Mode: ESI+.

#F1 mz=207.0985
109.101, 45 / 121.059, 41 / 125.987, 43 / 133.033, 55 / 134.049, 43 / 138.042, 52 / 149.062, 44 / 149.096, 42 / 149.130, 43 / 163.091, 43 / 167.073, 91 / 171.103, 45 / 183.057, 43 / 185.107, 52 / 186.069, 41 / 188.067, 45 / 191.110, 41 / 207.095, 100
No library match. No formula scored well. Small ions: 109.101 C8H13+. RT = 78 s

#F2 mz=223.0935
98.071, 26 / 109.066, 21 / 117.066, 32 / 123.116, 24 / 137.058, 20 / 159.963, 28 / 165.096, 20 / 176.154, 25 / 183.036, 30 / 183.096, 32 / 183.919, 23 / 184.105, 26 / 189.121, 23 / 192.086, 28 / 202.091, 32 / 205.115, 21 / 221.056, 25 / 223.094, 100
Ion formula probably C10H16NaO4+. This scan alone may not settle the call. RT = 89 s

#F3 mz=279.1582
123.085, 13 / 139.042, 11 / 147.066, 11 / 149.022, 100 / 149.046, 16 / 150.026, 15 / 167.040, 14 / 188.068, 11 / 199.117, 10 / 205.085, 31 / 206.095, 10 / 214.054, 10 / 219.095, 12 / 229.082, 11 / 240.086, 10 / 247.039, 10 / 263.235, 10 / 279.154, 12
Ion formula probably C16H23O4+. RT = 89 s

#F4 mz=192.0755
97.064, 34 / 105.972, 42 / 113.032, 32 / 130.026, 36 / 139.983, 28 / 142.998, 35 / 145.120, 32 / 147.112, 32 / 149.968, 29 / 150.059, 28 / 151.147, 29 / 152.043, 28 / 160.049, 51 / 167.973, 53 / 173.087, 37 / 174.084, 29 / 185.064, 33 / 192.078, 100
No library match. No formula scored well. Losses from the precursor: CH4O to 160.049. RT = 76 s

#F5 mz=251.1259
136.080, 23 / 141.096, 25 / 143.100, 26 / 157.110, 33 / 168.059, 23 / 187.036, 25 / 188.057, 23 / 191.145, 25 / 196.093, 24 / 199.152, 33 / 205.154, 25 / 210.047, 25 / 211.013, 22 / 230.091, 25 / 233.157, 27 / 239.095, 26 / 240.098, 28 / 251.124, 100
Ion formula probably C12H20NaO4+. This scan alone may not settle the call. Some main peaks are unassigned, so the spectrum may be mixed. RT = 66 s

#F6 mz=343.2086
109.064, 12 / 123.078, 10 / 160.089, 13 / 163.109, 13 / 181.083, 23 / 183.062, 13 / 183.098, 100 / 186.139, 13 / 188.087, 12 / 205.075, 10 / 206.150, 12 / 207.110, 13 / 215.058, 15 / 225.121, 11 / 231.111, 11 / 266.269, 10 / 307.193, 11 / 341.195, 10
Ion formula probably C16H32NaO6+. This scan alone may not settle the call. RT = 75 s

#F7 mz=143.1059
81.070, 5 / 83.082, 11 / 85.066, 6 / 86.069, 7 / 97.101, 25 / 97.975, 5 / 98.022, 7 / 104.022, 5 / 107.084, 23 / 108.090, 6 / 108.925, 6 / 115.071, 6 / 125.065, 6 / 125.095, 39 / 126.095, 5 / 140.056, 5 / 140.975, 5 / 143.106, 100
Composition C8H15O2+; not identified further. This scan alone may not settle the call. RT = 86 s

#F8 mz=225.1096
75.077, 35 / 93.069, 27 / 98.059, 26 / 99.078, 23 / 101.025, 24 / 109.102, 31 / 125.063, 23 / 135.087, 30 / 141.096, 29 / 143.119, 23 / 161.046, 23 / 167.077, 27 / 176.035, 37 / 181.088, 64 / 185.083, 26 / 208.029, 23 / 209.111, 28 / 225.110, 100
Ion formula probably C10H18NaO4+. The call may need more than this one scan. Some main peaks are unassigned, so the spectrum may be mixed. RT = 66 s

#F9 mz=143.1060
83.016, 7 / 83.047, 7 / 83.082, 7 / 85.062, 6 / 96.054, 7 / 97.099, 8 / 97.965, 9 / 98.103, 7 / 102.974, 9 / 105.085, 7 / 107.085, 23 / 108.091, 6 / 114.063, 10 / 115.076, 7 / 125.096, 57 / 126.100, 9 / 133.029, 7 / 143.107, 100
Ion formula probably C8H15O2+. RT = 83 s

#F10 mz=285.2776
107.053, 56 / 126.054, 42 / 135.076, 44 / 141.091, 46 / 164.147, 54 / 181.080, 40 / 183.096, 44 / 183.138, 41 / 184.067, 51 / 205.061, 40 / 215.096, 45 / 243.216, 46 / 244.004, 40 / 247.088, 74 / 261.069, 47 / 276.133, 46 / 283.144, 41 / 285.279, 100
Ion formula probably C18H37O2+. This scan alone may not settle the call. Some main peaks are unassigned, so the spectrum may be mixed. RT = 66 s

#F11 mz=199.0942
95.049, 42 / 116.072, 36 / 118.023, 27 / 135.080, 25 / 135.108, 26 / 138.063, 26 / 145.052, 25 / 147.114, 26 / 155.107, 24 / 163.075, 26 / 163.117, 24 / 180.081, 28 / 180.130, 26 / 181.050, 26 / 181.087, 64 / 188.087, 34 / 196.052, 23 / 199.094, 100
Composition C8H16NaO4+; not identified further. This ion alone may not settle the call. Some main peaks are unassigned, so the spectrum may be mixed. RT = 85 s

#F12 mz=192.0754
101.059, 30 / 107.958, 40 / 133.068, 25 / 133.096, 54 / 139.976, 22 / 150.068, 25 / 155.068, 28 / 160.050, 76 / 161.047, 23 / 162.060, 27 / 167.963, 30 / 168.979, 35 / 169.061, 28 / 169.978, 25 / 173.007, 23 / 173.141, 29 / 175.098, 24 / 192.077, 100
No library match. No formula scored well. RT = 79 s

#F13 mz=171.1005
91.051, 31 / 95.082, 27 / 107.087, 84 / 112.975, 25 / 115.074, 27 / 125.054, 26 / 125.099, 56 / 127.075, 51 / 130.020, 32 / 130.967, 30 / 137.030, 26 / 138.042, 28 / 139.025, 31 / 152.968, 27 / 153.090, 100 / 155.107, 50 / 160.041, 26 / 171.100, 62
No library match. No formula scored well. Losses from the precursor: H2O to 153.090. RT = 76 s

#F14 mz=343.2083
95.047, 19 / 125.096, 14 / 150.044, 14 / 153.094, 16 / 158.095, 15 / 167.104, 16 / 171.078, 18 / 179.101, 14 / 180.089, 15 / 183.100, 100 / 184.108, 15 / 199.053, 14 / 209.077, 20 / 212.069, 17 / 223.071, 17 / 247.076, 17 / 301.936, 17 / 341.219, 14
Ion formula probably C16H32NaO6+. This scan alone may not settle the call. Some main peaks are unassigned, so the spectrum may be mixed. RT = 71 s

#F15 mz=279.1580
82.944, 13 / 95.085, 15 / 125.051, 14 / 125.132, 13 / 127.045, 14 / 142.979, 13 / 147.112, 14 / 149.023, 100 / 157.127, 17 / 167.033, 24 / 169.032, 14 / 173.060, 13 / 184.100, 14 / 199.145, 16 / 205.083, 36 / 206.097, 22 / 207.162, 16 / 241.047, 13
Composition C16H23O4+; not identified further. This scan alone may not settle the call. Some main peaks are unassigned, so the spectrum may be mixed. RT = 88 s

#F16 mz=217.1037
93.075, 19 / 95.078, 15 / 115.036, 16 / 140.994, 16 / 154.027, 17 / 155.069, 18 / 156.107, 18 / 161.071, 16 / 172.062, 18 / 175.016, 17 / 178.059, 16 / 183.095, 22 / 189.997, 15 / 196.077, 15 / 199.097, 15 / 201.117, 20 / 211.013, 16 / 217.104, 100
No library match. No formula scored well. RT = 73 s

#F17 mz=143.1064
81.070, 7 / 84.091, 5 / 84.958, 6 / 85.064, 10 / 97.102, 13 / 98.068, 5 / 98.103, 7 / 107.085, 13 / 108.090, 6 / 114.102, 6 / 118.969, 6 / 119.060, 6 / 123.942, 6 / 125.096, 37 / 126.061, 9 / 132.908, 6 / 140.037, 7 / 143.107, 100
Composition C8H15O2+; not identified further. RT = 87 s

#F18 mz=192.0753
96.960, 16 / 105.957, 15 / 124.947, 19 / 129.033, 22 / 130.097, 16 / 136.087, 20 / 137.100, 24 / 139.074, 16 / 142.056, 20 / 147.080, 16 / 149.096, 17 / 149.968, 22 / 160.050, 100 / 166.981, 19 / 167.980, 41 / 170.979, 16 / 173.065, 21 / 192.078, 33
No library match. No formula scored well. Losses from the precursor: CH4O to 160.050. Small ions: 130.097 C5H12N3O+. RT = 70 s

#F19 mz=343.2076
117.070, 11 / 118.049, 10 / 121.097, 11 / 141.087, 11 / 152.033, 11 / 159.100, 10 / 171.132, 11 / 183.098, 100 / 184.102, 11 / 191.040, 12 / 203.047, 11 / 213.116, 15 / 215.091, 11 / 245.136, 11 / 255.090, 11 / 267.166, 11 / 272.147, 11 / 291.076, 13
Ion formula probably C16H32NaO6+. This scan alone may not settle the call. Some main peaks are unassigned, so the spectrum may be mixed. RT = 87 s

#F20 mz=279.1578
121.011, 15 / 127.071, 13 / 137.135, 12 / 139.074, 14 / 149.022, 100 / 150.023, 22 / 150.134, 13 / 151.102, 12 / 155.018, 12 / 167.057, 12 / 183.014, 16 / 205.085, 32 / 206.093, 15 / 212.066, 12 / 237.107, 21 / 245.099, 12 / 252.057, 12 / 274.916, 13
Composition C16H23O4+; not identified further. This scan alone may not settle the call. Some main peaks are unassigned, so the spectrum may be mixed. RT = 67 s

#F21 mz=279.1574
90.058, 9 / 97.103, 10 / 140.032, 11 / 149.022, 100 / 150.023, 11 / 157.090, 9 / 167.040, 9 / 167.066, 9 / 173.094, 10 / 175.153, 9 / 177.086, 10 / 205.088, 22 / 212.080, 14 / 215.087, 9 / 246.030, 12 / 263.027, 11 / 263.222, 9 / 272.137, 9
Ion formula probably C14H24NaO4+. RT = 73 s

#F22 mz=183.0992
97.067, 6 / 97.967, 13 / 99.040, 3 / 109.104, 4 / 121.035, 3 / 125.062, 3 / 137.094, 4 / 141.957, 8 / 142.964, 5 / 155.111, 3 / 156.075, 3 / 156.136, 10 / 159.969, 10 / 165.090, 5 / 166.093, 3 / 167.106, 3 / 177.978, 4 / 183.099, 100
Ion formula probably C6H11N6O+. This scan alone may not settle the call. RT = 80 s

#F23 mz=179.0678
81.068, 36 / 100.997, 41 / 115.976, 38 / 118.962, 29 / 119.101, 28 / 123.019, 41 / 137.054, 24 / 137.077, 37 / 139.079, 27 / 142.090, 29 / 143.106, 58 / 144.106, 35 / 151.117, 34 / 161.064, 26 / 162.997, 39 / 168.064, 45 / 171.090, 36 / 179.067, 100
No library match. No formula scored well. Small ions: 123.019 C5H3N2O2+. RT = 74 s

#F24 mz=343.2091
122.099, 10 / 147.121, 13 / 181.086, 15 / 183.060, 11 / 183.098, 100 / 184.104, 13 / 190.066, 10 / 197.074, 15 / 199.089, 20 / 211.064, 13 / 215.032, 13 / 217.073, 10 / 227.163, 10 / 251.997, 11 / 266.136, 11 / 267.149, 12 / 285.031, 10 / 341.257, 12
Ion formula probably C16H32NaO6+. Some main peaks are unassigned, so the spectrum may be mixed. RT = 69 s

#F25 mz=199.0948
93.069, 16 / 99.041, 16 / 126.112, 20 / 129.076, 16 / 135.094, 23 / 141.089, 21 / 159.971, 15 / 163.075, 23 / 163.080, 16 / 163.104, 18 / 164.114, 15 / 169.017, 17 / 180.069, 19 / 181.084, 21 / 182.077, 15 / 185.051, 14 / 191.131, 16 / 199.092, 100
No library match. No formula scored well. Losses from the precursor: H2O to 181.084. RT = 80 s

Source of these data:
Listed for the study as a whole: Homo sapiens, environmental samples
Acquired on: maXis
Preparation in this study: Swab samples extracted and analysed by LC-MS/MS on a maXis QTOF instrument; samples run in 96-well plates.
This injection: material: house wall surface
Title: Amazon skin and environmental samples
MassIVE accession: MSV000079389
